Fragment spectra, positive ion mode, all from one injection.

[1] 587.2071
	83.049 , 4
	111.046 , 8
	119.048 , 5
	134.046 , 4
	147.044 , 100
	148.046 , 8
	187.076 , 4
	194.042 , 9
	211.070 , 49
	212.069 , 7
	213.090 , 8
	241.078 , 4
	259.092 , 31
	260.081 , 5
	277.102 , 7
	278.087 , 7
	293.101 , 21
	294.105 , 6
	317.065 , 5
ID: Candidate ion formulas, none certain: C25H35N2O14+ (score 0.16, explains 91%). RT 285 s.

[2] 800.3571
	119.092 , 6
	136.076 , 5 (C8H10NO+)
	147.046 , 14
	147.069 , 6
	148.043 , 5
	177.061 , 5
	222.112 , 25 (C12H16NO3+)
	270.128 , 6
	293.185 , 65 (C16H25N2O3+)
	294.194 , 12
	306.052 , 5
	317.064 , 14 (C16H13O7+)
	323.108 , 5
	331.080 , 12 (C17H15O7+)
	332.086 , 7 (C15H14N3O6+)
	455.226 , 5
	456.248 , 54 (C25H34N3O5+)
	457.247 , 22 (C29H33N2O3+)
	458.240 , 11
	474.256 , 43
	475.260 , 10
	487.747 , 5
	618.308 , 6
	636.320 , 7
	638.306 , 100 (C34H44N3O9+)
	639.315 , 29
	640.308 , 7
	640.370 , 7
ID: Tentative composition C40H54N3O14+. RT 314 s.

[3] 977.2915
	293.101 , 4 (C15H17O6+)
	331.081 , 100 (C17H15O7+)
	332.085 , 16
	333.088 , 4
	493.134 , 18 (C23H25O12+)
	494.139 , 5
	815.234 , 16 (C39H43O19+)
	816.245 , 7
	977.291 , 13 (C45H53O24+ (precursor))
ID: [M]+ of C45H53O24; a weak lead is COc1cc(C=CC(=O)OC2C(C)OC(OCC3OC(Oc4cc5c(OC6OC(CO)C(O)C(O)C6O)cc(O)cc5[o+]c4-c4cc(OC)c(O)c(OC)c4)C(O)C(O)C3O)C(O)C2O)ccc1O or something close to it. Class: Flavonoids. RT 316 s.

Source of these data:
Sample origin: Solanum tuberosum
MS platform: maXis Impact
Method: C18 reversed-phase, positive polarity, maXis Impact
Flesh color: Purple
Strain: All Blue
Treatment: Fries
Material: potato tuber
Project: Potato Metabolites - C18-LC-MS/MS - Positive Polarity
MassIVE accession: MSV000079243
